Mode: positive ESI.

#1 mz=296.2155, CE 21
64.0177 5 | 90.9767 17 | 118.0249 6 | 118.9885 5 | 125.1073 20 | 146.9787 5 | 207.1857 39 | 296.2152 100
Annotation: No formula scored well. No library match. Observed at 39 s.

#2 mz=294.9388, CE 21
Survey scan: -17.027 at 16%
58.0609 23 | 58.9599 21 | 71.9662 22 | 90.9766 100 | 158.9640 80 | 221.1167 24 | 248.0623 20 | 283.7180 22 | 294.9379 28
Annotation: Likely salt cluster ion: C4H4O8Na5+. Estimated probability 0.96. Observed at 42 s.

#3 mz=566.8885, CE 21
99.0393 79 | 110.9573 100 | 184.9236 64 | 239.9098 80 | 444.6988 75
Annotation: Reads as inorganic or metal-containing ion. Estimated probability 0.65. Observed at 38 s.

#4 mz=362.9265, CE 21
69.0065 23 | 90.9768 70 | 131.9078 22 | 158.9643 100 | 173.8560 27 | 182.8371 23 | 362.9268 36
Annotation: Reads as inorganic or metal-containing ion. Estimated probability 0.65. Observed at 42 s.

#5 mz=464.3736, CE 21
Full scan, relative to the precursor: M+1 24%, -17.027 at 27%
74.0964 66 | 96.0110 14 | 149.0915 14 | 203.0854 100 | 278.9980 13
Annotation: Tentative composition C28H50NO4+. This scan alone may not settle the call. Observed at 38 s.

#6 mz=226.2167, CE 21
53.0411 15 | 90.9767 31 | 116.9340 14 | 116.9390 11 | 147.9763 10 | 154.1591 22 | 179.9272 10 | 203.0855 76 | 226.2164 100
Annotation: Tentative composition C14H28NO+. This scan alone may not settle the call. Observed at 40 s.

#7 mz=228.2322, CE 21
154.0213 5 | 168.1749 6 = C11H22N+ (C3H8O lost) | 228.2324 100 = precursor
Annotation: Tentative composition C14H30NO+. This scan alone may not settle the call. Estimated probability 0.86. Observed at 38 s.

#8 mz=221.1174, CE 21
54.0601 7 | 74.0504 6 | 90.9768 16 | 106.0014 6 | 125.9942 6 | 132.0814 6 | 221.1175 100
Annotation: Tentative composition C13H17O3+. This scan alone may not settle the call. The spectrum may be mixed. Observed at 41 s.

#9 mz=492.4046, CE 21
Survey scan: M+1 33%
76.8813 8 | 94.9642 8 | 102.1277 100 = C6H16N+ | 147.0234 7 | 148.1707 9 | 158.9640 21 | 289.3151 9 | 299.1923 8 | 492.4046 10 = precursor
Annotation: Tentatively CCCCCCNC(=O)CCC(C)C1CCC2C3C(O)CC4CC(O)CCC4(C)C3CC(O)C12C or a related isomer (C30H53NO4, [M+H]+). This scan alone may not settle the call. Estimated probability 0.67. Observed at 37 s.
Chance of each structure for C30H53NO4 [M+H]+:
36% CCCCCCNC(=O)CCC(C)C1CCC2C3C(O)CC4CC(O)CCC4(C)C3CC(O)C12C
5% CCCCCCNC(=O)CCC(C)C1CCC2C3C(O)C(O)C4CC(O)CCC4(C)C3CCC12C (in silico)
59% not listed

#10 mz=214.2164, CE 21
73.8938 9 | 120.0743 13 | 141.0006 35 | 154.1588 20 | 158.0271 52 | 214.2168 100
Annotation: Tentative composition C13H28NO+. The spectrum may be mixed. Observed at 37 s.

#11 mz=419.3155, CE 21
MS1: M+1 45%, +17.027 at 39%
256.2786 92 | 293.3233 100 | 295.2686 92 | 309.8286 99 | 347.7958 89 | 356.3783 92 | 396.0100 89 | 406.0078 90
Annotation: Tentative composition C26H43O4+. This scan alone may not settle the call. Much of the strong signal is not assigned to this ion. Observed at 41 s.

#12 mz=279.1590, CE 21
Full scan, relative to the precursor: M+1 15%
57.0699 13 = C4H9+ | 91.9694 9 | 149.0232 100 = C8H5O3+ | 167.0338 31 = C8H7O4+ | 182.8644 9 | 216.1486 9 | 223.0748 12 | 234.7840 8 | 279.1570 8 = precursor
Annotation: [M+H]+ of C16H22O4; best candidate, uncertain: MEHP, CCCCC(CC)COC(=O)c1ccccc1C(=O)O. Estimated probability 0.64. Observed at 37 s.
Chance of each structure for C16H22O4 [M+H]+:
64% MEHP, CCCCC(CC)COC(=O)c1ccccc1C(=O)O
4% Octyl hydrogen phthalate, CCCCCCCCOC(=O)c1ccccc1C(=O)O
32% not listed

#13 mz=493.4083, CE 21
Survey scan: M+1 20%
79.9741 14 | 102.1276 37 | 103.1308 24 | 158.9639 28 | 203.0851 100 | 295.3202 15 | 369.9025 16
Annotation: Tentative composition C30H54NO4+. The selected precursor is its M+1 isotope peak. Observed at 38 s.

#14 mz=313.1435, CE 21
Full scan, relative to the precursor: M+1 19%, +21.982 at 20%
65.9242 20 | 103.8541 21 | 203.0857 100 = C16H11+ | 246.2494 21 | 271.9497 21
Annotation: Tentative composition C19H21O4+. Estimated probability 0.82. Observed at 42 s.

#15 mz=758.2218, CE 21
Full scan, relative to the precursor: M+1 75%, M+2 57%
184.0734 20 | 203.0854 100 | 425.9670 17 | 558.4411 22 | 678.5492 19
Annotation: Reads as siloxane background ion. This scan alone may not settle the call. Estimated probability 0.93. Observed at 38 s.

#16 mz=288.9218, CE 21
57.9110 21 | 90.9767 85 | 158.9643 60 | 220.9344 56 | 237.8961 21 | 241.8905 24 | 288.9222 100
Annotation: Reads as inorganic or metal-containing ion. This scan alone may not settle the call. Estimated probability 0.78. Observed at 41 s.

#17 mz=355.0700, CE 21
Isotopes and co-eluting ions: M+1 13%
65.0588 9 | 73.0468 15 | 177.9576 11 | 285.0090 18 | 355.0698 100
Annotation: Reads as siloxane background ion. This scan alone may not settle the call. Estimated probability 0.93. Observed at 41 s.

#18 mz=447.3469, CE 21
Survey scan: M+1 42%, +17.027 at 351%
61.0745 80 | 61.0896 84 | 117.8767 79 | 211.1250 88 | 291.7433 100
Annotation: Tentative composition C28H47O4+. Much of the strong signal is not assigned to this ion. Observed at 40 s.

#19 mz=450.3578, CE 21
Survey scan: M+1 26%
60.0808 100 = C3H10N+ | 83.1002 11 | 119.0595 12 | 203.0856 74 | 450.3562 13 = precursor
Annotation: Tentative composition C27H48NO4+. This scan alone may not settle the call. Estimated probability 0.80. Observed at 37 s.

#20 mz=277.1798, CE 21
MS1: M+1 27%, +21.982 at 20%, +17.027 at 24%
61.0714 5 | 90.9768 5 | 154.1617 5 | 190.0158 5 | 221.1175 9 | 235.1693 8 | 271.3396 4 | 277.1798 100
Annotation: Tentative composition C17H25O3+. Observed at 39 s.

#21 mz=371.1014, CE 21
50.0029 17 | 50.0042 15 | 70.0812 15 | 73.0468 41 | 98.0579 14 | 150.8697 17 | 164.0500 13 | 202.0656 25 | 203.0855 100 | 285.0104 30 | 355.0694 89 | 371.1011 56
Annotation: Reads as siloxane background ion. Estimated probability 0.95. Observed at 41 s.

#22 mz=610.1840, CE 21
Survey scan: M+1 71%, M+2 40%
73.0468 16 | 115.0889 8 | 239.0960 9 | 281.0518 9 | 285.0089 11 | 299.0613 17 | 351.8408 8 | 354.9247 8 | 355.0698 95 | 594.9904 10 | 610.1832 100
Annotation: Reads as siloxane background ion. This scan alone may not settle the call. Estimated probability 0.93. Observed at 36 s.

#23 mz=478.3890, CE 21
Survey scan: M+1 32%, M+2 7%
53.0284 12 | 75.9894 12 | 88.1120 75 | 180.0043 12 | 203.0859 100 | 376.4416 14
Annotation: Tentative composition C29H52NO4+. Observed at 37 s.

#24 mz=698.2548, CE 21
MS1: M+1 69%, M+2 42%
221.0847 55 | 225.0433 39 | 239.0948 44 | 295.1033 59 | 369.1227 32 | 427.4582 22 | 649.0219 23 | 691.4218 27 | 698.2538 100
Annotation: Reads as siloxane background ion. This scan alone may not settle the call. Estimated probability 0.93. Observed at 39 s.

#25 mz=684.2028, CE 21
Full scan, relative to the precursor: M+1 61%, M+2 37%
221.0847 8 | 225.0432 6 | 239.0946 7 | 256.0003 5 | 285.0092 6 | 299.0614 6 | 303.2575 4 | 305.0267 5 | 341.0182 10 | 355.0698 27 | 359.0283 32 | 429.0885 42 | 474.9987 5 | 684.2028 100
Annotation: Reads as siloxane background ion. Estimated probability 0.95. Observed at 41 s.

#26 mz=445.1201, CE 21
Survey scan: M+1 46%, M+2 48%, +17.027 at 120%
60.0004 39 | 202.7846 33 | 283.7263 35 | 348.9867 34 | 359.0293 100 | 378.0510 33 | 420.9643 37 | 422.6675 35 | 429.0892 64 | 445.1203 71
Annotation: Reads as siloxane background ion. This scan alone may not settle the call. Estimated probability 0.93. Observed at 35 s.

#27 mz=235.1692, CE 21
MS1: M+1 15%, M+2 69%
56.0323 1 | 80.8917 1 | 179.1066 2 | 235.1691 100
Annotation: Tentative composition C15H23O2+. Observed at 37 s.

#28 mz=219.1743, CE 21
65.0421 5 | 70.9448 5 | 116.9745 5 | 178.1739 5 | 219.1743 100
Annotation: Composition C15H23O+; not identified further. This scan alone may not settle the call. Observed at 40 s.

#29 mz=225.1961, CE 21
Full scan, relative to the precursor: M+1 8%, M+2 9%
100.1119 6 = C6H14N+ | 102.1278 3 = C6H16N+ | 117.0947 2 | 225.1960 100 = precursor
Annotation: Ion C13H25N2O+, likely [M+H]+ of C13H24N2O; structure open. Estimated probability 0.72. Observed at 38 s.
Chance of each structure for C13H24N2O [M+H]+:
36% Dicyclohexylurea, O=C(NC1CCCCC1)NC1CCCCC1
64% not listed

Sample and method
Organism or sample type: Homo sapiens; human cytomegalovirus
Acquired on: Thermo Orbitrap Exploris 240
Material: cultured primary fibroblast cells
Strain: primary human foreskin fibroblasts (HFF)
Time: 72 hours post infection
Treatment: HCMV infection with vehicle (water)
Method: positive mode, reversed phase C18
This injection: dna synthesis inhibtor: H20 Time
Title: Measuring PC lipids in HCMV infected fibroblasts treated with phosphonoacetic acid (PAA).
